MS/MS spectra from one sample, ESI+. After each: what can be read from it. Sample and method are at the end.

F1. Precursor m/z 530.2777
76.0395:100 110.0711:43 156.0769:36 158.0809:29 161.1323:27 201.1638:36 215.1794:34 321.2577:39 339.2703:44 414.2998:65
C26H44NO8S+; most likely C26H43NO8S as [M+H]+. No structure assigned. Observed at 3.9 min.
Chance of each structure for C26H43NO8S [M+H]+: glycodeoxycholic acid 3-sulfate, CC(CCC(=O)NCC(=O)O)C1CCC2C3CCC4CC(OS(=O)(=O)O)CCC4(C)C3CC(O)C12C (0.30) | CC(CCC(=O)NCC(=O)O)C1CCC2C3C(O)CC4CC(OS(=O)(=O)O)CCC4(C)C3CCC12C (0.06) | none of these (0.64)
Fragment ions: m/z 76.0395 C2H6NO2+ | m/z 158.0809 C7H12NO3+ | m/z 161.1323 C12H17+ | m/z 201.1638 C15H21+ | m/z 215.1794 C16H23+ | m/z 321.2577 C24H33+ | m/z 339.2703 C21H39OS+ loss of C5H5NO7

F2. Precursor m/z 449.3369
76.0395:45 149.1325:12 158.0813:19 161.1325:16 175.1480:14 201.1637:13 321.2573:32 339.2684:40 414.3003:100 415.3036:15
Best ion formula, uncertain: C26H45N2O4+. Observed at 4.0 min.
Chance of each structure for C26H41NO4 [M+NH4]+: CC(CCC(=O)NCC(=O)O)C1CCC2C3CC=C4CC(O)CCC4(C)C3CCC12C (0.12) | none of these (0.88)
Fragment ions: m/z 76.0395 C2H6NO2+ | m/z 149.1325 C11H17+ | m/z 158.0813 C7H12NO3+ | m/z 161.1325 C12H17+ | m/z 175.1480 C13H19+ | m/z 201.1637 C15H21+ | m/z 321.2573 C24H33+ loss of C2H12N2O4 | m/z 339.2684 C24H35O+ loss of C2H10N2O3 | m/z 414.3003 C26H40NO3+ loss of H2O + NH3

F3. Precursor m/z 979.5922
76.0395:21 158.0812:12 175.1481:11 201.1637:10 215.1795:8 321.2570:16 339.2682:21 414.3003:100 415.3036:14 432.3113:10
Fragments with one fitting formula: 158.0812 C7H12NO3+, 76.0395 C2H6NO2+. No confident formula. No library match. Observed at 4.0 min.

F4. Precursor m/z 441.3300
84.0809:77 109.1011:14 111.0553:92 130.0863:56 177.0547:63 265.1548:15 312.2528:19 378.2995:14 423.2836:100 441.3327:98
Fragments with one fitting formula: 130.0863 C6H12NO2+, 111.0553 C5H7N2O+, 109.1011 C8H13+, 84.0809 C5H10N+. Often a marker: 84.0809 (lysine or pipecolate immonium); isomers are possible. No confident formula. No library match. Observed at 4.1 min.

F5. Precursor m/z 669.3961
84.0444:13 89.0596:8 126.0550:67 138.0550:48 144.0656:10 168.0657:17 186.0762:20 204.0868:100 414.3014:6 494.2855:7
Best ion formula, uncertain: C34H57N2O11+. Observed at 4.1 min.
Chance of each structure for C34H56N2O11 [M+H]+: CC(=O)NC1C(OC2CCC3(C)C(C2)CC(O)C2C3CC(O)C3(C)C(C(C)CCC(=O)NCC(=O)O)CCC23)OC(CO)C(O)C1O (0.16) | none of these (0.84)
Fragment ions: m/z 84.0444 C4H6NO+ | m/z 89.0596 C4H9O2+ | m/z 126.0550 C6H8NO2+ | m/z 138.0550 C7H8NO2+ | m/z 144.0656 C6H10NO3+ | m/z 168.0657 C8H10NO3+ | m/z 186.0762 C8H12NO4+ | m/z 204.0868 C8H14NO5+ | m/z 414.3014 C26H40NO3+

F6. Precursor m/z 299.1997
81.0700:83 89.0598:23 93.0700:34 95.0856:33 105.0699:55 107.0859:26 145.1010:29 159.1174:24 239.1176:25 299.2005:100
Fragments with one fitting formula: 159.1174 C12H15+, 145.1010 C11H13+, 107.0859 C8H11+, 105.0699 C8H9+, 95.0856 C7H11+, 93.0700 C7H9+, 89.0598 C4H9O2+, 81.0700 C6H9+. Often a marker: 89.0598 (polyethylene glycol unit); isomers are possible. No confident formula. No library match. Observed at 4.1 min.

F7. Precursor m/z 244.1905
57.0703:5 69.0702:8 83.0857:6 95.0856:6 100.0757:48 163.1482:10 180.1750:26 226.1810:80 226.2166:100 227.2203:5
C13H26NO3+; most likely C13H25NO3 as [M+H]+. No structure assigned. Observed at 4.4 min.
Chance of each structure for C13H25NO3 [M+H]+: 13-amino-13-oxotridecanoic acid, NC(=O)CCCCCCCCCCCC(=O)O (in silico) (0.09) | N-Undecanoylglycine, CCCCCCCCCCC(=O)NCC(=O)O (0.05) | none of these (0.86)
Fragment ions: m/z 57.0703 C4H9+ loss of C9H17NO3 | m/z 69.0702 C5H9+ loss of C8H17NO3 | m/z 83.0857 C6H11+ loss of C7H15NO3 | m/z 95.0856 C7H11+ loss of C6H15NO3 | m/z 100.0757 C5H10NO+ loss of C8H16O2 | m/z 163.1482 C12H19+ loss of CH7NO3 | m/z 180.1750 C12H22N+ loss of CH2O2 + H2O | m/z 226.1810 C13H24NO2+ loss of H2O

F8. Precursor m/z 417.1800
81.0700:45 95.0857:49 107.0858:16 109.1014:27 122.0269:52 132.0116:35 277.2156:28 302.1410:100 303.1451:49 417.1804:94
Fragments with one fitting formula: 109.1014 C8H13+, 107.0858 C8H11+, 95.0857 C7H11+, 81.0700 C6H9+. Candidate ion formulas, none certain: C17H29N4O6S+ (91% of fragment height). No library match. Observed at 4.4 min.

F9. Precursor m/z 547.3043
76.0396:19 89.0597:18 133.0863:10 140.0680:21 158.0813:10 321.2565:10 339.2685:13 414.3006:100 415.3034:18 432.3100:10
Ion formula C26H47N2O8S+; adduct and structure open. Observed at 4.5 min.

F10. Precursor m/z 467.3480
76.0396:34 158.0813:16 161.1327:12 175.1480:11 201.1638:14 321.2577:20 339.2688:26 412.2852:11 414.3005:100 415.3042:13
[M+NH4]+ of C26H43NO5; probably Glycoursodeoxycholic acid, CC(CCC(=O)NCC(=O)O)C1CCC2C3C(O)CC4CC(O)CCC4(C)C3CCC12C or a near isomer. Observed at 4.6 min.
Fragment ions: m/z 76.0396 C2H6NO2+ | m/z 158.0813 C7H12NO3+ | m/z 161.1327 C12H17+ | m/z 175.1480 C13H19+ | m/z 201.1638 C15H21+ | m/z 321.2577 C24H33+ loss of C2H14N2O5 | m/z 339.2688 C24H35O+ loss of C2H12N2O4 | m/z 414.3005 C26H40NO3+ loss of 2 H2O + NH3

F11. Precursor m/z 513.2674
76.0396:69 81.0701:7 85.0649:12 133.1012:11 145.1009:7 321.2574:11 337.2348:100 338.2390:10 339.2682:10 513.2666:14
Precursor loses C6H8O6 to 337.2348. Fragments with one fitting formula: 145.1009 C11H13+, 133.1012 C10H13+, 85.0649 C5H9O+, 81.0701 C6H9+, 76.0396 C2H6NO2+. No confident formula. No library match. Observed at 4.7 min.

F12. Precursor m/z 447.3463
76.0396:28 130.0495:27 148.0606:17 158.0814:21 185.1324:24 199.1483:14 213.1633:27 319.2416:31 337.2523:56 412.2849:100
Best ion formula, uncertain: C28H47O4+. Some main peaks are unassigned, so the spectrum may be mixed. Observed at 4.9 min.

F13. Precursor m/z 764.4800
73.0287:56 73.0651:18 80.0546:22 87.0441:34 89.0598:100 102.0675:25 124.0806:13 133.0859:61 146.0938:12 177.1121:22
Fragments with one fitting formula: 133.0859 C6H13O3+, 89.0598 C4H9O2+, 87.0441 C4H7O2+, 73.0651 C4H9O+, 73.0287 C3H5O2+. Often a marker: 133.0859 (polyethylene glycol unit), 89.0598 (polyethylene glycol unit); isomers are possible. No confident formula. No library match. Observed at 5.1 min.

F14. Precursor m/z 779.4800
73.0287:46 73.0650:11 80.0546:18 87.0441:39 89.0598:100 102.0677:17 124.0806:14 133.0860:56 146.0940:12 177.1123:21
Fragments with one fitting formula: 133.0860 C6H13O3+, 89.0598 C4H9O2+, 87.0441 C4H7O2+, 73.0650 C4H9O+, 73.0287 C3H5O2+. Often a marker: 133.0860 (polyethylene glycol unit), 89.0598 (polyethylene glycol unit); isomers are possible. No confident formula. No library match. Observed at 5.1 min.

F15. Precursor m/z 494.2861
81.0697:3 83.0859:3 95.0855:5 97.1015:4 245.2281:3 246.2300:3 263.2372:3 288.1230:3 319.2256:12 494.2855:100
Fragments with one fitting formula: 97.1015 C7H13+, 95.0855 C7H11+, 83.0859 C6H11+, 81.0697 C6H9+. Candidate ion formulas, none certain: C25H40N3O7+ (75% of fragment height). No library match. Observed at 5.1 min.

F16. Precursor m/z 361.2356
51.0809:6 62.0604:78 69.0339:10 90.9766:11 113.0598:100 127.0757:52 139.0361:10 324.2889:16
C20H34NaO4+; most likely C20H34O4 as [M+Na]+. No structure assigned. A better scan would help confirm this. Observed at 5.2 min.
Fragment ions: m/z 69.0339 C4H5O+ | m/z 113.0598 C6H9O2+ | m/z 127.0757 C7H11O2+ | m/z 139.0361 C5H8NaO3+

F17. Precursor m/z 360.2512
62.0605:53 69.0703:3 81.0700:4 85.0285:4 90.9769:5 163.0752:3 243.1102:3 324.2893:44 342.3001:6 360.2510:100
Fragments with one fitting formula: 85.0285 C4H5O2+, 81.0700 C6H9+, 69.0703 C5H9+, 62.0605 C2H8NO+. No confident formula. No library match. Observed at 5.2 min.

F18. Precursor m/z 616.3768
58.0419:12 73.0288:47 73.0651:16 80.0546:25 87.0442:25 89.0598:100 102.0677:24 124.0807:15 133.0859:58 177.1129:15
Fragments with one fitting formula: 133.0859 C6H13O3+, 89.0598 C4H9O2+, 87.0442 C4H7O2+, 73.0651 C4H9O+, 73.0288 C3H5O2+. Often a marker: 133.0859 (polyethylene glycol unit), 89.0598 (polyethylene glycol unit); isomers are possible. No confident formula. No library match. Observed at 5.4 min.

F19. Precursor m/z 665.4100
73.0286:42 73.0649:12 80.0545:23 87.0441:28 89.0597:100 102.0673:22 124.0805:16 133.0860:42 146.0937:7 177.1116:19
Candidate ion formulas, none certain: C33H61O13+ (75% of fragment height). The first would be C33H60O13 as [M+H]+. Assuming C33H61O13+: fragment formulas: 177.1116 C8H17O4+, 133.0860 C6H13O3+, 89.0597 C4H9O2+, 87.0441 C4H7O2+, 73.0649 C4H9O+, 73.0286 C3H5O2+. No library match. Observed at 5.6 min.

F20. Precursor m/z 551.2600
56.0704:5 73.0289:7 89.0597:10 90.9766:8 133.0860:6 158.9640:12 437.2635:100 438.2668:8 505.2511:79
Fragments with one fitting formula: 133.0860 C6H13O3+, 89.0597 C4H9O2+, 73.0289 C3H5O2+. No confident formula. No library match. Observed at 5.6 min.

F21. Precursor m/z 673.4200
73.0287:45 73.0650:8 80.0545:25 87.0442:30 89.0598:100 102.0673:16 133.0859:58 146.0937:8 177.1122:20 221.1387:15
Fragments with one fitting formula: 133.0859 C6H13O3+, 89.0598 C4H9O2+, 87.0442 C4H7O2+, 73.0650 C4H9O+, 73.0287 C3H5O2+. Often a marker: 133.0859 (polyethylene glycol unit), 89.0598 (polyethylene glycol unit); isomers are possible. No confident formula. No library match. Observed at 5.8 min.

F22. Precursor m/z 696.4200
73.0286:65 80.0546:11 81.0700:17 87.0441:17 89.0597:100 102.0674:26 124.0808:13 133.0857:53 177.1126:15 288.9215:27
Fragments with one fitting formula: 133.0857 C6H13O3+, 89.0597 C4H9O2+, 87.0441 C4H7O2+, 81.0700 C6H9+, 73.0286 C3H5O2+. Often a marker: 133.0857 (polyethylene glycol unit), 89.0597 (polyethylene glycol unit); isomers are possible. No confident formula. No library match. Observed at 5.8 min.

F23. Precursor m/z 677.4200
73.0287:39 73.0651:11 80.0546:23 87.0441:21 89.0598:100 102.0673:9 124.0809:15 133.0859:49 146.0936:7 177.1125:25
Fragments with one fitting formula: 133.0859 C6H13O3+, 89.0598 C4H9O2+, 87.0441 C4H7O2+, 73.0651 C4H9O+, 73.0287 C3H5O2+. Often a marker: 133.0859 (polyethylene glycol unit), 89.0598 (polyethylene glycol unit); isomers are possible. No confident formula. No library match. Observed at 5.8 min.

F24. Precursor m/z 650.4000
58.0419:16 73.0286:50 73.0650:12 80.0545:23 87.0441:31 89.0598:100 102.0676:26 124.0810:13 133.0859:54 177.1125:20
Fragments with one fitting formula: 133.0859 C6H13O3+, 89.0598 C4H9O2+, 87.0441 C4H7O2+, 73.0650 C4H9O+, 73.0286 C3H5O2+. Often a marker: 133.0859 (polyethylene glycol unit), 89.0598 (polyethylene glycol unit); isomers are possible. Candidate ion formulas, none certain: C34H56N3O9+ (78% of fragment height). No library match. Observed at 5.8 min.

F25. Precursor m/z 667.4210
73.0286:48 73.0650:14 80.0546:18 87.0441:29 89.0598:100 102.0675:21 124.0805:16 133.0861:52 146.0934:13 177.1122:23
Fragments with one fitting formula: 133.0861 C6H13O3+, 89.0598 C4H9O2+, 87.0441 C4H7O2+, 73.0650 C4H9O+, 73.0286 C3H5O2+. Often a marker: 133.0861 (polyethylene glycol unit), 89.0598 (polyethylene glycol unit); isomers are possible. No confident formula. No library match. Observed at 5.9 min.

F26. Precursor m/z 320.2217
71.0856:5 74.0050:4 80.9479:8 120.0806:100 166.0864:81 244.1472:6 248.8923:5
[M+H]+ of C19H29NO3, probably Phe-C10:0, CCCCCCCCCC(=O)NC(Cc1ccccc1)C(=O)O. Class: Carboxylic acids and derivatives. Observed at 6.0 min.
Chance of each structure for C19H29NO3 [M+H]+: Phe-C10:0, CCCCCCCCCC(=O)NC(Cc1ccccc1)C(=O)O (0.76) | none of these (0.24)
Fragment ions: m/z 71.0856 C5H11+ (*CCCCC) | m/z 120.0806 C8H10N+ phenylalanine immonium | m/z 166.0864 C9H12NO2+ (*NC(Cc1ccccc1)C(=O)O)

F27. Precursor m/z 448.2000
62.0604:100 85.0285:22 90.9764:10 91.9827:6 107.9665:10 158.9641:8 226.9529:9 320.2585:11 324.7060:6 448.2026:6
Fragments with one fitting formula: 85.0285 C4H5O2+, 62.0604 C2H8NO+. No confident formula. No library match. Observed at 6.2 min.

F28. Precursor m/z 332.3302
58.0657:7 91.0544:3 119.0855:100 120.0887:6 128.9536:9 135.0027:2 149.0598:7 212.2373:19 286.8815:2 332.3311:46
[M]+ of C23H42N; probably dodecyl-[(4-ethylphenyl)methyl]-dimethylazanium, CCCCCCCCCCCC[N+](C)(C)Cc1ccc(CC)cc1 or a near isomer. Observed at 6.4 min.
Chance of each structure for C23H42N [M]+: dodecyl-[(4-ethylphenyl)methyl]-dimethylazanium, CCCCCCCCCCCC[N+](C)(C)Cc1ccc(CC)cc1 (0.72) | none of these (0.28)
Fragment ions: m/z 58.0657 C3H8N+ | m/z 119.0855 C9H11+ | m/z 212.2373 C14H30N+ loss of C9H12 | m/z 332.3311 C23H42N+ precursor

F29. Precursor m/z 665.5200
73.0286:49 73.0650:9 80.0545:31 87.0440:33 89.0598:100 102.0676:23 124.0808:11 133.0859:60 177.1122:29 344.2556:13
Best ion formula, uncertain: C36H73O10+. Observed at 6.5 min.
Fragment ions: m/z 73.0286 C3H5O2+ | m/z 73.0650 C4H9O+ | m/z 87.0440 C4H7O2+

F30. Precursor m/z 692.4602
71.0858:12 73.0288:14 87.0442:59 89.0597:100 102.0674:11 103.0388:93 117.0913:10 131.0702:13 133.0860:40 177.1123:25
Tentatively CCCCCCCCCc1ccc(OCCOCCOCCOCCOCCOCCOCCOCCOCCOCC(=O)O)cc1 or a related isomer (C35H62O12, [M+NH4]+). Observed at 6.7 min.
Chance of each structure for C35H62O12 [M+NH4]+: CCCCCCCCCc1ccc(OCCOCCOCCOCCOCCOCCOCCOCCOCCOCC(=O)O)cc1 (0.42) | CCC(C)CCC(CC)c1ccc(OCCOCCOCCOCCOCCOCCOCCOCCOCCOCC(=O)O)cc1 (0.06) | none of these (0.52)
Fragment ions: m/z 71.0858 C5H11+ | m/z 73.0288 C3H5O2+ | m/z 87.0442 C4H7O2+ | m/z 89.0597 C4H9O2+ | m/z 103.0388 C4H7O3+ | m/z 117.0913 C6H13O2+ | m/z 131.0702 C6H11O3+ | m/z 133.0860 C6H13O3+ | m/z 177.1123 C8H17O4+

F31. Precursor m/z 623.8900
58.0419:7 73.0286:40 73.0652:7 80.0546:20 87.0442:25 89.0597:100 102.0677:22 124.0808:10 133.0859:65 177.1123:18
Fragments with one fitting formula: 133.0859 C6H13O3+, 89.0597 C4H9O2+, 87.0442 C4H7O2+, 73.0652 C4H9O+, 73.0286 C3H5O2+. Often a marker: 133.0859 (polyethylene glycol unit), 89.0597 (polyethylene glycol unit); isomers are possible. No confident formula. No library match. Observed at 6.9 min.

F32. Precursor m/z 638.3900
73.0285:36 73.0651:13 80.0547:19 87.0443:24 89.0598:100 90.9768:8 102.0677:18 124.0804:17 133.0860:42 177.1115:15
Fragments with one fitting formula: 133.0860 C6H13O3+, 89.0598 C4H9O2+, 87.0443 C4H7O2+, 73.0651 C4H9O+, 73.0285 C3H5O2+. Often a marker: 133.0860 (polyethylene glycol unit), 89.0598 (polyethylene glycol unit); isomers are possible. No confident formula. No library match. Observed at 6.9 min.

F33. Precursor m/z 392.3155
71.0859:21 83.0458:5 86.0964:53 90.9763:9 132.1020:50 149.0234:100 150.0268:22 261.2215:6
Tentatively the lipid FA 18:3 amide of leucine (C24H41NO3, [M+H]+). Observed at 7.4 min.
Fragment ions: m/z 71.0859 C5H11+ | m/z 86.0964 C5H12N+ | m/z 132.1020 C6H14NO2+ | m/z 149.0234 C8H5O3+ | m/z 261.2215 C18H29O+ loss of C6H13NO2

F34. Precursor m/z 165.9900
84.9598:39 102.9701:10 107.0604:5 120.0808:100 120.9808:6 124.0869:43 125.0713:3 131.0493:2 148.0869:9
No confident formula. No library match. Observed at 8.1 min.

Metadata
Organism or sample type: Homo sapiens
Instrument: Q Exactive
Preparation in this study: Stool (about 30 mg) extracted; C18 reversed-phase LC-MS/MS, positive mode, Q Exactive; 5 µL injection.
Run details: clinical group: inflammatory bowel disease; method: C18 reversed-phase, positive mode, Q Exactive; material: feces
Data set: SEED - Hyperbaric
Tags: stool
